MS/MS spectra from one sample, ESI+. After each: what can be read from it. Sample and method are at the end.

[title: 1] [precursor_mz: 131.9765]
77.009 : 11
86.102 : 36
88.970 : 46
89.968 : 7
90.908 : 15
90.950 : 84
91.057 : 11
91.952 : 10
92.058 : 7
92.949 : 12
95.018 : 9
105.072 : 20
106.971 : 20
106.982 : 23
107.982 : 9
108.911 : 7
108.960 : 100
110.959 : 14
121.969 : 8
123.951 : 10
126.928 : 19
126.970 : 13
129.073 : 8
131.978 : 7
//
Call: Likely inorganic or metal-containing ion. A better scan would help confirm this. Observed at 2.2 min.

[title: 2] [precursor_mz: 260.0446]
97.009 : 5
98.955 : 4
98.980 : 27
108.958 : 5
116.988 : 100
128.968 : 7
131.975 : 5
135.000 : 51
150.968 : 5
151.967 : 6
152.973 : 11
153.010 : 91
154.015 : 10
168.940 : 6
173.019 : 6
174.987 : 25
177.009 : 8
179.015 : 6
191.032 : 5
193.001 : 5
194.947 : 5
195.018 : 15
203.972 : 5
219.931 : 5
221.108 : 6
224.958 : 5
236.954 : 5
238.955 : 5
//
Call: No annotation. Observed at 2.2 min.

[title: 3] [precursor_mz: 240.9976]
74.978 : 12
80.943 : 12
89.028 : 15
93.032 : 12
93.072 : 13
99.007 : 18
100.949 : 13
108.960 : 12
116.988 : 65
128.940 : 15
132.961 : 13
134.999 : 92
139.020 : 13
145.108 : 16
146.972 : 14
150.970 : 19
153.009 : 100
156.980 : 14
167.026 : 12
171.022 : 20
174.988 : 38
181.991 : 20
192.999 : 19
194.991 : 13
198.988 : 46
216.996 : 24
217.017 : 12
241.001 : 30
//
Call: Mass differences fit C2H2O to 198.988, CH2O2 to 194.991. Observed at 2.2 min.

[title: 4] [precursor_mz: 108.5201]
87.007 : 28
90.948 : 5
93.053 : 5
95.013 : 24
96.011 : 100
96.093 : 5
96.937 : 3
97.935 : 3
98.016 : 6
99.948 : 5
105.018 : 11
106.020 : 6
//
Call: No confident match or formula. Observed at 2.3 min.

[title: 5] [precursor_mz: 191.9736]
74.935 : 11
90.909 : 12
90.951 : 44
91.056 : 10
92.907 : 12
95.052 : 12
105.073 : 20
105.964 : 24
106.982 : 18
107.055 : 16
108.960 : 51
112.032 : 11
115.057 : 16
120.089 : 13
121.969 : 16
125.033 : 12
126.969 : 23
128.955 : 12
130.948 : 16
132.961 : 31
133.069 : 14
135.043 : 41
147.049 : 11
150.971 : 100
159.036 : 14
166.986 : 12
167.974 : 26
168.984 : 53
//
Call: Likely inorganic or metal-containing ion. A better scan would help confirm this. Observed at 2.4 min.

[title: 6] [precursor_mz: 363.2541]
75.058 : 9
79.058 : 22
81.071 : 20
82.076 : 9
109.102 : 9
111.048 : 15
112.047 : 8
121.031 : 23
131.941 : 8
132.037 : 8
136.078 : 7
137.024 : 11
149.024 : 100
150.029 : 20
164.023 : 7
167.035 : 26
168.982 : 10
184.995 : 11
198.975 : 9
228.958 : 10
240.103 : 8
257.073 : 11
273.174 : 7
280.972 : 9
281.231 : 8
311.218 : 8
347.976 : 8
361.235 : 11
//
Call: C22H35O4+; most likely C22H34O4 as [M+H]+. No structure assigned. Likely class: Benzene and substituted derivatives. Observed at 2.4 min.
Chance of each structure for C22H34O4 [M+H]+: Diheptyl phthalate, CCCCCCCOC(=O)c1ccccc1C(=O)OCCCCCCC, p=0.06; Diisoheptyl phthalate, CC(C)CCCCOC(=O)c1ccccc1C(=O)OCCCCC(C)C, p=0.05; other, p=0.89
Fragment ions: 81.071 C6H9+; 109.102 C8H13+; 137.024 C7H5O3+; 149.024 C8H5O3+; 167.035 C8H7O4+ (C14H28 lost)

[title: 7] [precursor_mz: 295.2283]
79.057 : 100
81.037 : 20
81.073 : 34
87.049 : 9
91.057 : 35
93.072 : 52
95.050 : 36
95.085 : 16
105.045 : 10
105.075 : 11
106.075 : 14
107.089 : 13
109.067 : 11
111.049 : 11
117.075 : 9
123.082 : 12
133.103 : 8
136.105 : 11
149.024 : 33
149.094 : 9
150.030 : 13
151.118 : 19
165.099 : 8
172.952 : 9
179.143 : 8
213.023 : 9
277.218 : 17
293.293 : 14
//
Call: Ion formula probably C18H31O3+. Much of the strong signal is not assigned to this ion. Observed at 2.5 min.

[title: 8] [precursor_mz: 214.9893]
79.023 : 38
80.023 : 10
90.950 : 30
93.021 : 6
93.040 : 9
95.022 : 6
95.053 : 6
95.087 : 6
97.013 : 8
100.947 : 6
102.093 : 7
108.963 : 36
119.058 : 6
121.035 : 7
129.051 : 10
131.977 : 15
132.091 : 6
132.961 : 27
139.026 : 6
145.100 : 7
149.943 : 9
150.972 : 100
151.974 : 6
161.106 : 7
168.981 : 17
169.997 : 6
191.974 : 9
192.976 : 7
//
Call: Unknown. Observed at 2.5 min.

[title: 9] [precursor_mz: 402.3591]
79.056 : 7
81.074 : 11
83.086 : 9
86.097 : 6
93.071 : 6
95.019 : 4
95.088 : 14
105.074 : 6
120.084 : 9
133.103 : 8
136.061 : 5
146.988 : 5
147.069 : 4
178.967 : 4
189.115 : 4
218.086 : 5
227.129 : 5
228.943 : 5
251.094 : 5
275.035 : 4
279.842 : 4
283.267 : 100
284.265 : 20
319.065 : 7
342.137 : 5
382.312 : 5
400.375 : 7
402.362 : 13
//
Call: Not annotated. Observed at 2.5 min.

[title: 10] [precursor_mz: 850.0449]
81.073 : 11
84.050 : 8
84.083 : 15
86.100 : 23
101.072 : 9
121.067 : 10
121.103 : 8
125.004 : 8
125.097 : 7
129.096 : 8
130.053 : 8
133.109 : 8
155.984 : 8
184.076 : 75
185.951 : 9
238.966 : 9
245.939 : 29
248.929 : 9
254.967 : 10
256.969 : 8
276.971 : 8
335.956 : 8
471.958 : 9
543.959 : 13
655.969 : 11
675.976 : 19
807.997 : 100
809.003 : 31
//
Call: Mass differences fit C3H6 to 807.997. Observed at 2.5 min.

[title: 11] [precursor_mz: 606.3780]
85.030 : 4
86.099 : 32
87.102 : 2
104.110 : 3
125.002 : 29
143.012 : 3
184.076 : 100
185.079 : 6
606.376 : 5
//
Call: Tentatively the lipid PC 22:2;O (C30H56NO9P, [M+H]+). Observed at 2.6 min.
Fragment ions: 184.076 C12H10NO+; 606.376 precursor

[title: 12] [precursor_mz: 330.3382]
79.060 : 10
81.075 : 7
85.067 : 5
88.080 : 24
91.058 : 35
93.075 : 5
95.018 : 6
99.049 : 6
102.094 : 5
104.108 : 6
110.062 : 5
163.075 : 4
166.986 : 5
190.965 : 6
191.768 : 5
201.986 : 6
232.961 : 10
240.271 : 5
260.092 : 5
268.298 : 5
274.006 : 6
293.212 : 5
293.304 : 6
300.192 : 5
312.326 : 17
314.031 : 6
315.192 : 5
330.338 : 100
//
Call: Ion formula probably C20H44NO2+. Observed at 2.7 min.

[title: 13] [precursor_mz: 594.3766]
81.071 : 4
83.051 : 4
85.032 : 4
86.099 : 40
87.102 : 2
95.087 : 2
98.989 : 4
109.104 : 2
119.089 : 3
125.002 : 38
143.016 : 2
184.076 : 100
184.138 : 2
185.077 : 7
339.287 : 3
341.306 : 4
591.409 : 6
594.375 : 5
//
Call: Probably PC 21:1;O, C29H57NO9P, as [M]+. Observed at 2.7 min.
Fragment ions: 83.051 C5H7O+; 184.076 C12H10NO+; 341.306 C21H41O3+; 594.375 precursor

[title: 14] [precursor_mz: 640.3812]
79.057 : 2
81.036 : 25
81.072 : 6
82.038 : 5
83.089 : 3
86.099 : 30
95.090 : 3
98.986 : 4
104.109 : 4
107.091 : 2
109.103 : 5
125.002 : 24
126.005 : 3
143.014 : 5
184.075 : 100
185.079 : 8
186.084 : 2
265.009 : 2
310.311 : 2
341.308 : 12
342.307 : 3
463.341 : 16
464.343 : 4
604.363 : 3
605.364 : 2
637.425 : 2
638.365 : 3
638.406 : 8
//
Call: Tentatively the lipid PC 22:1;O3 (C30H58NO11P, [M+H]+). Observed at 2.7 min.
Fragment ions: 81.072 C6H9+; 98.986 H4O4P+; 341.308 C21H41O3+; 463.341 C28H47O5+ (C2H12NO6P lost)

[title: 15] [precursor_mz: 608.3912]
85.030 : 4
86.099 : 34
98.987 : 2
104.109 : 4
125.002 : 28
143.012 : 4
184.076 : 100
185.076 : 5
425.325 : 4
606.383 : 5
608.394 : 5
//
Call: Tentatively the lipid PC 22:1;O (C30H58NO9P, [M+H]+). Observed at 2.8 min.
Fragment ions: 85.030 C4H5O2+; 104.109 C5H14NO+; 608.394 precursor

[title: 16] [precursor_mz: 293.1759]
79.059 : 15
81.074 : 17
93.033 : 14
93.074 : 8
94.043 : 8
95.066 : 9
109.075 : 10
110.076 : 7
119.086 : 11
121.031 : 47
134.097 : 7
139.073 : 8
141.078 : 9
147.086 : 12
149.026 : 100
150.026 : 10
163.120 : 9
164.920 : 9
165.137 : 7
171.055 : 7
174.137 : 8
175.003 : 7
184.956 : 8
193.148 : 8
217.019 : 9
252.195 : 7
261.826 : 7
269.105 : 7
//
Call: C17H25O4+; most likely C17H24O4 as [M+H]+. No structure assigned. Much of the strong signal is not assigned to this ion. Observed at 2.8 min.

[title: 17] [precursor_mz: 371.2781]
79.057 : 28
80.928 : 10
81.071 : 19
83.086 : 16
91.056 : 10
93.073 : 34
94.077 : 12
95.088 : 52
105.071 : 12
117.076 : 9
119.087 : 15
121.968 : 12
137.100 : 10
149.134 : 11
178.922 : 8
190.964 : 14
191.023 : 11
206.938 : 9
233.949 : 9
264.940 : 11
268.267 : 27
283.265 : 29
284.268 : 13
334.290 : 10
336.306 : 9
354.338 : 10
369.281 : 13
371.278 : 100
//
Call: Unassigned. Observed at 2.8 min.

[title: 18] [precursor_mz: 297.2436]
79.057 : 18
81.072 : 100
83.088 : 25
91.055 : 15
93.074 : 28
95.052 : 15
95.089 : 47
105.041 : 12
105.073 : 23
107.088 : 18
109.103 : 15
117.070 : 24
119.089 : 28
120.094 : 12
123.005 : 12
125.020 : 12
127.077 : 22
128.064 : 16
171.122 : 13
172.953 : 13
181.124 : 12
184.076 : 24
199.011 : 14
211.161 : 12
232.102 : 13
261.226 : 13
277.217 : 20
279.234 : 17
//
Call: Ion formula probably C18H33O3+. Much of the strong signal is not assigned to this ion. Observed at 2.8 min.

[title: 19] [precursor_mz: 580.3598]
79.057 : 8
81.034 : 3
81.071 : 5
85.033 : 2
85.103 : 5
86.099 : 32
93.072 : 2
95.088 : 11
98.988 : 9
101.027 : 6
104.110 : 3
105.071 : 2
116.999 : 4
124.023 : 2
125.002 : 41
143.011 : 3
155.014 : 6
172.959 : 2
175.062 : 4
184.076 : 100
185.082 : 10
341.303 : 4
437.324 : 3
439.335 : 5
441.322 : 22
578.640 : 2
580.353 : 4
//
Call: C28H55NO9P+; most likely C28H54NO9P as [M+H]+. No structure assigned. Likely class: Glycerophospholipids. Observed at 2.9 min.
Fragment ions: 81.071 C6H9+; 125.002 C2H6O4P+; 341.303 C21H41O3+; 439.335 C26H48O3P+ (C2H7NO6 lost); 441.322 C25H45O6+ (C3H10NO3P lost)

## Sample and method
The study covers: Mus musculus, Leishmania major
MS platform: maXis
Study design: Mice were infected with Leishmania major in the footpad, and infected and uninfected footpad tissue was collected to profile host metabolite changes in cutaneous leishmaniasis. Tissue was extracted with aqueous and organic solvents and analysed by untargeted LC-MS/MS.
Dataset: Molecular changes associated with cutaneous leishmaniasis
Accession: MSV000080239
